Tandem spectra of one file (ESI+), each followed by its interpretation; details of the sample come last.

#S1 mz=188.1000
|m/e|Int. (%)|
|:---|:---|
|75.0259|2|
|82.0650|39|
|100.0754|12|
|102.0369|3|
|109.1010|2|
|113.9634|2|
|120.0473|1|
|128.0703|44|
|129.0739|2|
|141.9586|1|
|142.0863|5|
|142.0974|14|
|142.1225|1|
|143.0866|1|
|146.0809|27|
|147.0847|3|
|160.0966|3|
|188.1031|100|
Formula: undetermined. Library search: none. RT = 82 s

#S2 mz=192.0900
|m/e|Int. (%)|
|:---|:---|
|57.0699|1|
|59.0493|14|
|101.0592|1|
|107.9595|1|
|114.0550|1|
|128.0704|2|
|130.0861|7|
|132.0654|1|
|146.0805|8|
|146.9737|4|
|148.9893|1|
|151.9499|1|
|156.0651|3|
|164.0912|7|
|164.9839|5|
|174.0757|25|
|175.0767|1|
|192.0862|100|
Low-mass fragments fit 59.0493 C3H7O+, 57.0699 C4H9+. Formula: undetermined. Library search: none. RT = 83 s

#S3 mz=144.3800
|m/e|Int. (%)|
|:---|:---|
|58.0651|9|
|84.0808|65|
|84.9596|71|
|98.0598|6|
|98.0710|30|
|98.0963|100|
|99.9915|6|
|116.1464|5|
Formula: undetermined. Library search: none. RT = 75 s

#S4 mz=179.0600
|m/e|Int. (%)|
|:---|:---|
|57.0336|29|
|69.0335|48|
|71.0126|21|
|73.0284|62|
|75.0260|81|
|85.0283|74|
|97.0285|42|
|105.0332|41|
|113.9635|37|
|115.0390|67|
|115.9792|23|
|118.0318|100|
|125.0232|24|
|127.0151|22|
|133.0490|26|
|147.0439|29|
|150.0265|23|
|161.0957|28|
Low-mass fragments fit 85.0283 C4H5O2+, 73.0284 C3H5O2+, 71.0126 C3H3O2+, 69.0335 C4H5O+, 57.0336 C3H5O+. Formula: undetermined. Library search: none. RT = 88 s

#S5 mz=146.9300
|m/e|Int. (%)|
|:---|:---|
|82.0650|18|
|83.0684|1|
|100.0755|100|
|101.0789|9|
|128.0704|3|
Formula: undetermined. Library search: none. RT = 78 s

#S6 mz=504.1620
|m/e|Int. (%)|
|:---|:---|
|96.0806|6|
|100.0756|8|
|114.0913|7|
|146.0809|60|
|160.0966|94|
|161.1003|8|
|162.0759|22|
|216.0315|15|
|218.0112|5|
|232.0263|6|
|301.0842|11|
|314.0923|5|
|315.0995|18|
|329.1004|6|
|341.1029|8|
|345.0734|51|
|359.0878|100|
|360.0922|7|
Losses from the precursor: C8H13NO5 to 301.0842. Low-mass fragments fit 162.0759 C6H12NO4+, 160.0966 C7H14NO3+, 146.0809 C6H12NO3+, 114.0913 C6H12NO+, 100.0756 C5H10NO+, 96.0806 C6H10N+. Ranked ion formulas (unconfirmed): C24H30N3O5S2+ (score 0.10, explains 97%). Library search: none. RT = 78 s

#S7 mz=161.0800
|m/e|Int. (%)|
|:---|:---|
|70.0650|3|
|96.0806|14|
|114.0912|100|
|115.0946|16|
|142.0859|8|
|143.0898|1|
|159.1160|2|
Low-mass fragments fit 96.0806 C6H10N+. Formula: undetermined. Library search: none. RT = 76 s

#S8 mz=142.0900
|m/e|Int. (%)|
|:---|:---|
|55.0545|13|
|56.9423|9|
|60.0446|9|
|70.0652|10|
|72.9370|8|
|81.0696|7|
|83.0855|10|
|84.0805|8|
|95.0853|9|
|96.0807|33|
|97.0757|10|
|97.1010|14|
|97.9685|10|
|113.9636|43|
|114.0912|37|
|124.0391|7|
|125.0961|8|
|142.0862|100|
Formula: undetermined. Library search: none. RT = 86 s

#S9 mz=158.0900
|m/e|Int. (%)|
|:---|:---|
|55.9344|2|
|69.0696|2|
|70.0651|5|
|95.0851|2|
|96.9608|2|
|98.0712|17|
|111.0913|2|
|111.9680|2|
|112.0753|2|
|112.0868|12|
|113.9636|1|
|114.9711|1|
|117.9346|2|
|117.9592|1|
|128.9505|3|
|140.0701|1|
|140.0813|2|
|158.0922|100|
Low-mass fragments fit 140.0813 C6H10N3O+, 112.0753 C6H10NO+. Formula: undetermined. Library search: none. RT = 86 s

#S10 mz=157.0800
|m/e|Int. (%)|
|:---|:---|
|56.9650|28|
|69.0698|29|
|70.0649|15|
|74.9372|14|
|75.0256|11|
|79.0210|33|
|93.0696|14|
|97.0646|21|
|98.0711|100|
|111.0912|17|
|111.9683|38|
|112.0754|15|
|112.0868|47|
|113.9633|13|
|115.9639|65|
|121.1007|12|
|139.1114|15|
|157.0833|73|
Low-mass fragments fit 111.0912 C6H11N2+, 93.0696 C7H9+, 70.0649 C4H8N+, 69.0698 C5H9+. Formula: undetermined. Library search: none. RT = 88 s

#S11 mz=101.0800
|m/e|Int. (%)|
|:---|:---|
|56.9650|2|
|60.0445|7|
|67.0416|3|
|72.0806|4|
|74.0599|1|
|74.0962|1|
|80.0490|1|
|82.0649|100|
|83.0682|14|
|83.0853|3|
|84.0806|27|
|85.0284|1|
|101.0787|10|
Formula: undetermined. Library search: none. RT = 87 s

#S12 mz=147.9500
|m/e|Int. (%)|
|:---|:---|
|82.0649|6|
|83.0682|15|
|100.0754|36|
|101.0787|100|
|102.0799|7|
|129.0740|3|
Formula: undetermined. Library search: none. RT = 83 s

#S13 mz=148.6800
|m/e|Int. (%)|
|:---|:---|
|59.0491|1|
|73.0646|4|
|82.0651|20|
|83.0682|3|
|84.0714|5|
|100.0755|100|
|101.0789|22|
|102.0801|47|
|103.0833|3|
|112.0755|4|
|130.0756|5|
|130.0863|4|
Formula: undetermined. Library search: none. RT = 76 s

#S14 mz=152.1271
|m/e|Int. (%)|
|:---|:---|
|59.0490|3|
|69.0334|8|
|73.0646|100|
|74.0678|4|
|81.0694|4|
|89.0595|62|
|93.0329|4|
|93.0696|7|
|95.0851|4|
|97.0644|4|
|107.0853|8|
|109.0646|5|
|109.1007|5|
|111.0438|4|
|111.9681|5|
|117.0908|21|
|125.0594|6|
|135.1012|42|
[M+NH4]+ of C6H14O3; best candidate, uncertain: 2-(2-Ethoxyethoxy)ethanol, CCOCCOCCO. Class: Organooxygen compounds. Confidence 0.50. RT = 88 s.
Possible structures for C6H14O3 [M+NH4]+ (probability): 2-(2-Ethoxyethoxy)ethanol, CCOCCOCCO 50% | other 50%
Fragment ions: 69.0334 C4H5O+ (C2H13NO2 lost) | 73.0646 C4H9O+ (C2H9NO2 lost) | 81.0694 C6H9+ (H9NO3 lost) | 89.0595 C4H9O2+ (C2H9NO lost) | 117.0908 C6H13O2+ (H2O + NH3 lost) | 135.1012 C6H15O3+ (NH3 lost)

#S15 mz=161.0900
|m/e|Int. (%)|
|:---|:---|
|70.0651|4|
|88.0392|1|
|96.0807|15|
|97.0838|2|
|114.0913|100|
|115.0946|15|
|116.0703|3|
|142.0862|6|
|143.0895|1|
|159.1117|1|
Low-mass fragments fit 114.0913 C6H12NO+. Formula: undetermined. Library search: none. RT = 77 s

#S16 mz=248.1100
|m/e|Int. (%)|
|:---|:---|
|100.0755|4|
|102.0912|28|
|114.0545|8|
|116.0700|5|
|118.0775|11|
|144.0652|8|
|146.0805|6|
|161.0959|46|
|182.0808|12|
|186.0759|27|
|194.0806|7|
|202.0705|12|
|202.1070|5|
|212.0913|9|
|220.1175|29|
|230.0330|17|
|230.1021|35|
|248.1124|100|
Low-mass fragments fit 102.0912 C5H12NO+. Formula: undetermined. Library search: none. RT = 89 s

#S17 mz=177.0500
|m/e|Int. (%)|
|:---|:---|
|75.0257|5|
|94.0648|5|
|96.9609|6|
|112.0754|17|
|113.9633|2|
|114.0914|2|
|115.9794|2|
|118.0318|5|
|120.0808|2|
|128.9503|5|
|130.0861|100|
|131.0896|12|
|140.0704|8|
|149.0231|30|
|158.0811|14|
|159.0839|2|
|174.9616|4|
Formula: undetermined. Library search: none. RT = 89 s

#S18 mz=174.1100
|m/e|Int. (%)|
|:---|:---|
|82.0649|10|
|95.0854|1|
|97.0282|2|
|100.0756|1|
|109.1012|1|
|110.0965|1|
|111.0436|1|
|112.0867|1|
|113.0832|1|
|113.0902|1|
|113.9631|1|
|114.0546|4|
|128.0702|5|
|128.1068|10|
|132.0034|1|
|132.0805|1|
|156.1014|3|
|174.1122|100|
Low-mass fragments fit 128.0702 C6H10NO2+, 114.0546 C5H8NO2+, 112.0867 C5H10N3+, 100.0756 C5H10NO+. Formula: undetermined. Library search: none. RT = 82 s

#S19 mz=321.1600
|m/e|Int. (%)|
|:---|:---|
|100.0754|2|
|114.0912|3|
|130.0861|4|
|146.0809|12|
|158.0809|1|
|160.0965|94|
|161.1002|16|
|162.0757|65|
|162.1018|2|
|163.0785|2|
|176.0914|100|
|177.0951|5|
Low-mass fragments fit 160.0965 C7H14NO3+, 146.0809 C6H12NO3+. Formula: undetermined. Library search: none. RT = 81 s

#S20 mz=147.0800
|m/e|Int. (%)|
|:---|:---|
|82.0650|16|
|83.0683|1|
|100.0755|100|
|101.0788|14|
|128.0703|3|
Formula: undetermined. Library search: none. RT = 85 s

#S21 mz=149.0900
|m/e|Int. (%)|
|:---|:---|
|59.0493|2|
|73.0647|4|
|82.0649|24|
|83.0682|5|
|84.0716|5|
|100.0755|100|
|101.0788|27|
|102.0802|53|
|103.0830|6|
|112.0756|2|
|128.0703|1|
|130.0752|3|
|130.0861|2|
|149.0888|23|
Low-mass fragments fit 100.0755 C5H10NO+. Formula: undetermined. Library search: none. RT = 78 s

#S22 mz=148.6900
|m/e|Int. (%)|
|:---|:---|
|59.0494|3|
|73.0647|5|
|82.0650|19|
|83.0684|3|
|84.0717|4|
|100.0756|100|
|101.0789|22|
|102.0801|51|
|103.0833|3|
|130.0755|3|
Formula: undetermined. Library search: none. RT = 84 s

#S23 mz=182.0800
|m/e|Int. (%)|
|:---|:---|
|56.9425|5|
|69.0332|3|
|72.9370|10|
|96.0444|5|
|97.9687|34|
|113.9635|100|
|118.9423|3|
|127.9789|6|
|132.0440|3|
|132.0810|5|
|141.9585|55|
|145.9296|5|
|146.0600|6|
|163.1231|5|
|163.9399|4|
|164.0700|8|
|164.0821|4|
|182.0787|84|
Low-mass fragments fit 132.0810 C9H10N+. Formula: undetermined. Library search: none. RT = 78 s

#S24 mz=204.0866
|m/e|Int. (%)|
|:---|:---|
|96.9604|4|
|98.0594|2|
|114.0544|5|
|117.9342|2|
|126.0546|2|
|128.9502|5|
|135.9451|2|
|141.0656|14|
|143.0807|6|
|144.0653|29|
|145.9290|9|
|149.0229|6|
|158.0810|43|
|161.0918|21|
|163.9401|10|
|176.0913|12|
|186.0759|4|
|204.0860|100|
Ion C8H14NO5+, likely [M+H]+ of C8H13NO5; structure open. Class: Carboxylic acids and derivatives. Confidence 0.82. RT = 83 s.
Fragment ions: 98.0594 C5H8NO+ (C3H6O4 lost) | 114.0544 C5H8NO2+ (C3H6O3 lost) | 126.0546 C6H8NO2+ (C2H6O3 lost) | 144.0653 C6H10NO3+ (C2H4O2 lost) | 158.0810 C7H12NO3+ (CH2O2 lost) | 176.0913 C7H14NO4+ (CO lost) | 186.0759 C8H12NO4+ (H2O lost) | 204.0860 C8H14NO5+ (precursor)

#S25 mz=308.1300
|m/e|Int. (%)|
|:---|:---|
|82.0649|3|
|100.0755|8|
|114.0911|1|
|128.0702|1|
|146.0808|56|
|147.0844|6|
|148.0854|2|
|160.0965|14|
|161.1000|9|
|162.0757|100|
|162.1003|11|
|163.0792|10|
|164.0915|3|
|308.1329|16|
Low-mass fragments fit 146.0808 C6H12NO3+, 100.0755 C5H10NO+. Formula: undetermined. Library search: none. RT = 82 s

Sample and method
The study covers: Bacteria, Fungi
MS platform: Q Exactive Plus
Method: reverse phase LC-MS/MS, Q Exactive Plus
Material: wood shavings extract
Extract: 50% methanol soak
Data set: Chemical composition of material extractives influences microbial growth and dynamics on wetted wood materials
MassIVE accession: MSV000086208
